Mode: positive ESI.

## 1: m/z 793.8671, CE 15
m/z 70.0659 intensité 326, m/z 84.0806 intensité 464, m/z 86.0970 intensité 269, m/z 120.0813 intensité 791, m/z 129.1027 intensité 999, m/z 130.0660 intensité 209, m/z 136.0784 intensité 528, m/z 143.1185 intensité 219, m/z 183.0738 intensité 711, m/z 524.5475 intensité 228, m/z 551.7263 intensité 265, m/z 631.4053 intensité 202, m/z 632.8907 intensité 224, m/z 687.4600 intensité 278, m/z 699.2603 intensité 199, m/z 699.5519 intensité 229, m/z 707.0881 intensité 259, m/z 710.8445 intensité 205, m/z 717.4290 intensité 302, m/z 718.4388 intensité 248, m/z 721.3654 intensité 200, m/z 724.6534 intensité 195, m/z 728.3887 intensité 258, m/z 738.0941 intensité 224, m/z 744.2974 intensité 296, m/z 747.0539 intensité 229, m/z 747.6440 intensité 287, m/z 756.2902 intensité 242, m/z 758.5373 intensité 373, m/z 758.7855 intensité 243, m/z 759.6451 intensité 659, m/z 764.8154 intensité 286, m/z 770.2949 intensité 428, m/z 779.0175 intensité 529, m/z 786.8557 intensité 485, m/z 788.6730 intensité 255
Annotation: Unknown. The spectrum may be mixed. Retention time: 9.0 min.

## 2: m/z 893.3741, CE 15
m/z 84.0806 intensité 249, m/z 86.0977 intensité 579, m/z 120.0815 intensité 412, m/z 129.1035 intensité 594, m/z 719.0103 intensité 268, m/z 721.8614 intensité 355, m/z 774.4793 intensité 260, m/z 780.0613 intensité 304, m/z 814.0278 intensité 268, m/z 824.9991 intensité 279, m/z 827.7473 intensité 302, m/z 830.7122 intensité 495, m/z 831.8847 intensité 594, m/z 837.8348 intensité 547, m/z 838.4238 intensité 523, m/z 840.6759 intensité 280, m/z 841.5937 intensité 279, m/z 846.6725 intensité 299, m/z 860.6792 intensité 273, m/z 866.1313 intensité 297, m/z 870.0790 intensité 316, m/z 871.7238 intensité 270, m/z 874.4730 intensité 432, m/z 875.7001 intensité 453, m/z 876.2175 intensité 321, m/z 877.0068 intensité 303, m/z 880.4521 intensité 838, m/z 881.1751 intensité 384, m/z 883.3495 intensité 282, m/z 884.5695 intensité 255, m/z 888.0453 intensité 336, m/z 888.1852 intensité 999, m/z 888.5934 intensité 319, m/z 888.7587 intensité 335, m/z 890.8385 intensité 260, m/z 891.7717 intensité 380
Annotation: Not annotated. The spectrum may be mixed. Retention time: 8.7 min.

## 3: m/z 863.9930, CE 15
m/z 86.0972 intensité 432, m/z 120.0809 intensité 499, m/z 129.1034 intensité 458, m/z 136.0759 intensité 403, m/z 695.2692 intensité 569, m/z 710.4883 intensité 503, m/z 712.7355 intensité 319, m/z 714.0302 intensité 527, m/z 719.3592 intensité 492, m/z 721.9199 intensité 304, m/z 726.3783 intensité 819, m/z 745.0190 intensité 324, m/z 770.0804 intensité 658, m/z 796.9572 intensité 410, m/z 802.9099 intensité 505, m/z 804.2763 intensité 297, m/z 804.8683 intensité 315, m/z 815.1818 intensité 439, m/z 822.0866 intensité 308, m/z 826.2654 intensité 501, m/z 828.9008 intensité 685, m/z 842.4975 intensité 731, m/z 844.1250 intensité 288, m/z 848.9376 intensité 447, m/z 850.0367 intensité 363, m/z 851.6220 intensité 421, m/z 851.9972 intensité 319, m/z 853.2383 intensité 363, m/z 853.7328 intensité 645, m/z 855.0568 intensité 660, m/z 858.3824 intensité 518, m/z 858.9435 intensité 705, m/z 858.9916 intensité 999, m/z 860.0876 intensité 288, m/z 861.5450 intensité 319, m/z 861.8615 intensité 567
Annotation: Unknown. The spectrum may be mixed. Retention time: 9.2 min.

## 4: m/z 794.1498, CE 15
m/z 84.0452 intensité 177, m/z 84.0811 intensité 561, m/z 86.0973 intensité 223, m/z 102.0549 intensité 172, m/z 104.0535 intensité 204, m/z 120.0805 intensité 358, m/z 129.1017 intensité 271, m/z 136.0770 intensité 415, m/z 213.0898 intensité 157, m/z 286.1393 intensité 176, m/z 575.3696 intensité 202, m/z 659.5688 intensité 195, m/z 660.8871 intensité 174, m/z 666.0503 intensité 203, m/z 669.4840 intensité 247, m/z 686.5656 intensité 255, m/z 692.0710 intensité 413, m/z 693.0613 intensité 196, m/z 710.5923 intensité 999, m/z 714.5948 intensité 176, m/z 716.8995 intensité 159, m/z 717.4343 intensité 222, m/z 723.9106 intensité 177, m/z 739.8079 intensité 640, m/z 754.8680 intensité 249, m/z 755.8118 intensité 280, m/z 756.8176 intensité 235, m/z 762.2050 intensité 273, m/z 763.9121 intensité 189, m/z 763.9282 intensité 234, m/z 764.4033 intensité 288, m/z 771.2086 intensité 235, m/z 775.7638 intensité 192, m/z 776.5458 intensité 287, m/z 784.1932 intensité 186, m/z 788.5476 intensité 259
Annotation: Unassigned. The spectrum may be mixed. Retention time: 8.8 min.

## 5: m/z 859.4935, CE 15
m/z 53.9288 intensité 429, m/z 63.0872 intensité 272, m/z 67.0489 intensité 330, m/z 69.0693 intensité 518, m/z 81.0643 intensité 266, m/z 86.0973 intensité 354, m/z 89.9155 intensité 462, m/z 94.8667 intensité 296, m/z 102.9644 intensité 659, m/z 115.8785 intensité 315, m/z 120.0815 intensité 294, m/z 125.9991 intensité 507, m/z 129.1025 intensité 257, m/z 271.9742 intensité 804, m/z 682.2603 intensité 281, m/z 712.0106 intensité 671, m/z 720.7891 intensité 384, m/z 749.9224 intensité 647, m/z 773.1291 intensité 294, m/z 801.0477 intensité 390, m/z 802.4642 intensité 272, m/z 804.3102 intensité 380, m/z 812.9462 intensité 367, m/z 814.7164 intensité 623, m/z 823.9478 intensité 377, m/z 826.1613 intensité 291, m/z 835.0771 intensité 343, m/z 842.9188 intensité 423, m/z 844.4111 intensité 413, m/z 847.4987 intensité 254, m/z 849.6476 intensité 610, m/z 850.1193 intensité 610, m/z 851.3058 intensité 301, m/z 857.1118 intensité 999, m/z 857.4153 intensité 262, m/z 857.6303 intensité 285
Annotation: No annotation. The spectrum may be mixed. Retention time: 8.8 min.

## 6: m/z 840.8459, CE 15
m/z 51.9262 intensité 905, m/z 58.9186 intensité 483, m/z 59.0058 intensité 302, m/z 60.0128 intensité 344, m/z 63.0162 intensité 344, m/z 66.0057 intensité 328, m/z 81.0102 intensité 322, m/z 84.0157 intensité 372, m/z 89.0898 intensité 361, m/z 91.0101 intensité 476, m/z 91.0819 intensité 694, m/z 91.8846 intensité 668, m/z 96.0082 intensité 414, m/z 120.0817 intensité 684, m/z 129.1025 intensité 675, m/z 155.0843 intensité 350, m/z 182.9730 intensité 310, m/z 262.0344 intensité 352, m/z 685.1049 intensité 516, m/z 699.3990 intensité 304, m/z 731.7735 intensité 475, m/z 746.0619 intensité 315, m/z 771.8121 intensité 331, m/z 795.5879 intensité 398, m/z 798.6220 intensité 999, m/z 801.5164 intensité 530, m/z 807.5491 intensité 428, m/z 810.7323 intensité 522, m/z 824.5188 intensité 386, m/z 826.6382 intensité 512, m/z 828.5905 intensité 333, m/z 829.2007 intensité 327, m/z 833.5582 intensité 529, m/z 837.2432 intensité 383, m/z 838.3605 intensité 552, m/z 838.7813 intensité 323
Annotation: No confident match or formula. The spectrum may be mixed. Retention time: 9.0 min.

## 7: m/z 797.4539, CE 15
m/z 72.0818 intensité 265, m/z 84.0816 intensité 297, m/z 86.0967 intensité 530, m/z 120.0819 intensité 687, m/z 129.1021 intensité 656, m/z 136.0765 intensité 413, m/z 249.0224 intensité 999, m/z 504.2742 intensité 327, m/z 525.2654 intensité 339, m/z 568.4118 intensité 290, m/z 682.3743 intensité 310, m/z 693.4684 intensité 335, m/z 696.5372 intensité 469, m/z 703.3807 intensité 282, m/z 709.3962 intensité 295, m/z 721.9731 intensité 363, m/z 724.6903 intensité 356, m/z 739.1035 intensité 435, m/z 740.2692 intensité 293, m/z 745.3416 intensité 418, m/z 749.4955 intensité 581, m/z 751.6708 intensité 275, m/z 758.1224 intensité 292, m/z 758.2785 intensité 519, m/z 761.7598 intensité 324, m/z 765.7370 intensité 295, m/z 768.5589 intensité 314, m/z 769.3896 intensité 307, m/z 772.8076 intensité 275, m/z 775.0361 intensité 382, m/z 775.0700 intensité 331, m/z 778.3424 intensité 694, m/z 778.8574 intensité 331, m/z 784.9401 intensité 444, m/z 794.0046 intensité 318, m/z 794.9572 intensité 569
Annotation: No annotation. The spectrum may be mixed. Retention time: 8.9 min.

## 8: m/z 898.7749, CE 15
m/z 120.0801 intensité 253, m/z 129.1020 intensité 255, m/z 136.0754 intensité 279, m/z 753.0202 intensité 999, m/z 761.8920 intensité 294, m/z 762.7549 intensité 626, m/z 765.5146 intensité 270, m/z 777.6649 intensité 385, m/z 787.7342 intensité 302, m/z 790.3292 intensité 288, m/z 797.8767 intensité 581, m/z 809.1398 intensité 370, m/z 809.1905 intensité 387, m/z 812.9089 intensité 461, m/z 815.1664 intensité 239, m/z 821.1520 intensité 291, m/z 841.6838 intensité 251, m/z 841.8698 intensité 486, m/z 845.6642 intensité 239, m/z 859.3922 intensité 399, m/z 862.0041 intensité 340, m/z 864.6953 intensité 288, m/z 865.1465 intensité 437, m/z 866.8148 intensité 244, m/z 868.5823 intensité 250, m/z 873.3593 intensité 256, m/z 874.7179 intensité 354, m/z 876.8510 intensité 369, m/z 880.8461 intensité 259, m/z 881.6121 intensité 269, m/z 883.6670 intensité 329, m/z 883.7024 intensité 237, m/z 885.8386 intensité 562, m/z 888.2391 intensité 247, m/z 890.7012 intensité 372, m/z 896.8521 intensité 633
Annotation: Ion formula probably C57H102NO6+. What was isolated is the M+2 isotope of that ion. The spectrum may be mixed. Retention time: 8.7 min.

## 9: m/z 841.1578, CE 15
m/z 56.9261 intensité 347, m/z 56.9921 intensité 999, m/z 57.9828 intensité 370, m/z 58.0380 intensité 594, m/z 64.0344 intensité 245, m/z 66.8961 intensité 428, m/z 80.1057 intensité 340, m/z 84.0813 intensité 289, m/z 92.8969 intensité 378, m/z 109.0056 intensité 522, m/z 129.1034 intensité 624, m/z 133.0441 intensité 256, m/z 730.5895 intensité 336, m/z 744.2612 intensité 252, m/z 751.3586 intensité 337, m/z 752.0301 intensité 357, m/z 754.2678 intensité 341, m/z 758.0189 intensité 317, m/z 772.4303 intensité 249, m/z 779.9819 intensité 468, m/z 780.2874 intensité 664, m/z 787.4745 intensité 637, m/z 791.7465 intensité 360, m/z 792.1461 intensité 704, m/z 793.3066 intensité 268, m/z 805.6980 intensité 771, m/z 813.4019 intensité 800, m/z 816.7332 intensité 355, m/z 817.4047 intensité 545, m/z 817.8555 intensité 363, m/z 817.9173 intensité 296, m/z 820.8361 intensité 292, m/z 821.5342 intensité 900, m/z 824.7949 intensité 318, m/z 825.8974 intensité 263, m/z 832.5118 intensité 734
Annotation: Unassigned. The spectrum may be mixed. Retention time: 9.1 min.

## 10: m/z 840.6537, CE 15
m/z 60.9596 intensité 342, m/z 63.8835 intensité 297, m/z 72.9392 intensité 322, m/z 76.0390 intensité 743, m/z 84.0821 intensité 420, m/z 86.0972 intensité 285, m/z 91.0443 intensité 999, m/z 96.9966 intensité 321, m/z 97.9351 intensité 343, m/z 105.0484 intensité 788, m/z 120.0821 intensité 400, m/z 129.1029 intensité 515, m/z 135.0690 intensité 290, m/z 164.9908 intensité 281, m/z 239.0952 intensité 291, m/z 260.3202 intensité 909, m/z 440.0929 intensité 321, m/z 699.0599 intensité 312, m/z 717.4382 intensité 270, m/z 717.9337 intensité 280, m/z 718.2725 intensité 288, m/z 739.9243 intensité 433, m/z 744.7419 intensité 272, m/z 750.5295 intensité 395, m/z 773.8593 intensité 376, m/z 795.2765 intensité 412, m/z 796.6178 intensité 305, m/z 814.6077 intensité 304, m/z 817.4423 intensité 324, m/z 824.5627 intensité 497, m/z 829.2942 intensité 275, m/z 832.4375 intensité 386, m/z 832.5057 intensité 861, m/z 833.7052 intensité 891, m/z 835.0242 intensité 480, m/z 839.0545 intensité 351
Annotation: Unknown. The spectrum may be mixed. Retention time: 8.8 min.

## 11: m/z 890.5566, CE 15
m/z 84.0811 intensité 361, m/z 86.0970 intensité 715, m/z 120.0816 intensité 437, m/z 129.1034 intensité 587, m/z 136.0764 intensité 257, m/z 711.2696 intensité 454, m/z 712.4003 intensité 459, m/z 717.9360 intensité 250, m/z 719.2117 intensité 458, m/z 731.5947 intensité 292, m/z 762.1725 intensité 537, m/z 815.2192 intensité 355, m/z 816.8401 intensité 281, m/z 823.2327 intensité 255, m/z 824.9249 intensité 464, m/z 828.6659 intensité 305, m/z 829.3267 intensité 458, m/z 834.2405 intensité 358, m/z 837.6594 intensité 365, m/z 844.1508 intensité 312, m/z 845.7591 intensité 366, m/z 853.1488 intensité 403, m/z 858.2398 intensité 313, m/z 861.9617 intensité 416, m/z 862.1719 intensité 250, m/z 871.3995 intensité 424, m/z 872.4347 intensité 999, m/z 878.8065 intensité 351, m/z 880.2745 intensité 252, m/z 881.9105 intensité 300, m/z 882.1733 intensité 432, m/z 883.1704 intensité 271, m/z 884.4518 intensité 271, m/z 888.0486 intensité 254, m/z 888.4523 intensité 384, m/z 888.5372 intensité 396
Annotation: No confident match or formula. The spectrum may be mixed. Retention time: 9.1 min.

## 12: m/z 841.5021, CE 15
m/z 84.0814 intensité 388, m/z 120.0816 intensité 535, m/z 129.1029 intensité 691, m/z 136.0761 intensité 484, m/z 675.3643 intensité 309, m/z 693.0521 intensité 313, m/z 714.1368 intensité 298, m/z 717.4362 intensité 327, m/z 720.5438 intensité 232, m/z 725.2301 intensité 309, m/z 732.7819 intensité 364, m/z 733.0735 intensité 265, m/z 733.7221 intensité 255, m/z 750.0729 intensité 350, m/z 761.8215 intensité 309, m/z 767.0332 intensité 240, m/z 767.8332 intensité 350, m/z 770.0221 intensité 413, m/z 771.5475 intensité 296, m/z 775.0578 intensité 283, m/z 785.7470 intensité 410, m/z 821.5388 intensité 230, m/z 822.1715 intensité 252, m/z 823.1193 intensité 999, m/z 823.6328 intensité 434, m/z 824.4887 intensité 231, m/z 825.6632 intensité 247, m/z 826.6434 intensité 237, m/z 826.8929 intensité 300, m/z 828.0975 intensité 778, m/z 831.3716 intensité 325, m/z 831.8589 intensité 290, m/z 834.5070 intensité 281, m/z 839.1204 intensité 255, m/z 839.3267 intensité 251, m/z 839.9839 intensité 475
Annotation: No confident match or formula. The spectrum may be mixed. Retention time: 9.2 min.

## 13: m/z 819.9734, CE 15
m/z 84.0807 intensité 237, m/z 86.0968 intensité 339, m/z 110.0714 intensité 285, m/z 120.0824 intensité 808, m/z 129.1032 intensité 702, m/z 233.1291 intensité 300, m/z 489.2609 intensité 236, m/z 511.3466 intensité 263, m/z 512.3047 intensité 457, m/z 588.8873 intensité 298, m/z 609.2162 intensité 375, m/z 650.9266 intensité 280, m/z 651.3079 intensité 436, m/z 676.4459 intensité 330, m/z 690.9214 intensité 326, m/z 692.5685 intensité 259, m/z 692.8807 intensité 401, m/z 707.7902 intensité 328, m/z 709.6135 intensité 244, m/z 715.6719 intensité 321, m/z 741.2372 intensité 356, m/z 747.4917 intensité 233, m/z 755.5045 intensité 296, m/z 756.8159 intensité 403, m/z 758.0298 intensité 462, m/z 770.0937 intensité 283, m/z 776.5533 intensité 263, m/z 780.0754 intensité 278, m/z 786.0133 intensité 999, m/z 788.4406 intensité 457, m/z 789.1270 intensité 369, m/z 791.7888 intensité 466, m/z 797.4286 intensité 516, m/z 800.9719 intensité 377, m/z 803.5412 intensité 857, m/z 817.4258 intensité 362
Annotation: Not annotated. The spectrum may be mixed. Retention time: 9.3 min.

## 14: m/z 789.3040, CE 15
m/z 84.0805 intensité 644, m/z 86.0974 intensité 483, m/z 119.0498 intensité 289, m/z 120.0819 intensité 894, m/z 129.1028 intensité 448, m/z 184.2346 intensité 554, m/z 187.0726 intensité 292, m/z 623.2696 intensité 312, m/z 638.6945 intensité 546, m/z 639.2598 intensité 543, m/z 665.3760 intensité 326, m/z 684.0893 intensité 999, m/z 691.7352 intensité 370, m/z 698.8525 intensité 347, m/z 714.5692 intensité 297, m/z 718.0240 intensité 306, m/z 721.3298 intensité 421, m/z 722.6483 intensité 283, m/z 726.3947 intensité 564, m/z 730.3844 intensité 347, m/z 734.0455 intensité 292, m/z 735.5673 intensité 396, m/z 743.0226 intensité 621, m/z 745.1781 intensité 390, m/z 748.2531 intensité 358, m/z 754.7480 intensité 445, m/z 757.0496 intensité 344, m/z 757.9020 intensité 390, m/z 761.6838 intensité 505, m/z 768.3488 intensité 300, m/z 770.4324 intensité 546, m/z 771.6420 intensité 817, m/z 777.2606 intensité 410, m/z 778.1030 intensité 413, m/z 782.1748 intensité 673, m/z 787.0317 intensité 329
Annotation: No annotation. The spectrum may be mixed. Retention time: 9.1 min.

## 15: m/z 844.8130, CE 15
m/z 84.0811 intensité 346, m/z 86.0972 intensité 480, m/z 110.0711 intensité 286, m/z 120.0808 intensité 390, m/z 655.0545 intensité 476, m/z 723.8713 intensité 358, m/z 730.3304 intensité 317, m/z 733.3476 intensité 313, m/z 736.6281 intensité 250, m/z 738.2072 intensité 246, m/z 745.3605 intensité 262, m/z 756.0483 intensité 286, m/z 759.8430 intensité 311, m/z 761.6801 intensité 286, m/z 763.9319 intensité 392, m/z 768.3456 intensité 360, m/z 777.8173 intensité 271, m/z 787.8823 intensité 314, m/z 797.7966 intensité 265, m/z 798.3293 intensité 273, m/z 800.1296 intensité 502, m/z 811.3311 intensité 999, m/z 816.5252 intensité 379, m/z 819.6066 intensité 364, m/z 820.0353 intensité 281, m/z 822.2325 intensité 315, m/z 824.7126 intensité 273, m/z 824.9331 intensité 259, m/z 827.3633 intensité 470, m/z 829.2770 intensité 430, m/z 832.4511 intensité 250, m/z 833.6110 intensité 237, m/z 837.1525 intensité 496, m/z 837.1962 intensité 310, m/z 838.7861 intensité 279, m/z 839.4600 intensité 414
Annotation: Not annotated. The spectrum may be mixed. Retention time: 8.9 min.

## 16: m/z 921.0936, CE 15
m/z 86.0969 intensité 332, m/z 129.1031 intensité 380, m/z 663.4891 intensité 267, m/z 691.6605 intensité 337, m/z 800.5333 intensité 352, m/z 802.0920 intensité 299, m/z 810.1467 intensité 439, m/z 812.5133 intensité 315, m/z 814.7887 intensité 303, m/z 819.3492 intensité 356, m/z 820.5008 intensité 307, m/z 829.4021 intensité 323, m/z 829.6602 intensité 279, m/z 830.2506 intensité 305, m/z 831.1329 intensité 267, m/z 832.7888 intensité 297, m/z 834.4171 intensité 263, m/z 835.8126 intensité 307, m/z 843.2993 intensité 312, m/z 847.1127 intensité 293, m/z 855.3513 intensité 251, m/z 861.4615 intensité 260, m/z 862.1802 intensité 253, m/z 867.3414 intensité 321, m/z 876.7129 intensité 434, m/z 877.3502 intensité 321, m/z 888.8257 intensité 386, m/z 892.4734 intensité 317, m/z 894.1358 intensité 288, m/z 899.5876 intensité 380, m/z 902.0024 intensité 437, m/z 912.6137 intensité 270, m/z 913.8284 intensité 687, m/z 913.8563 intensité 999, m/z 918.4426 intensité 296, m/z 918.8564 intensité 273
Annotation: No annotation. The spectrum may be mixed. Retention time: 8.8 min.

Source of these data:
Mass spectrometer: Waters SYNAPT G2-S
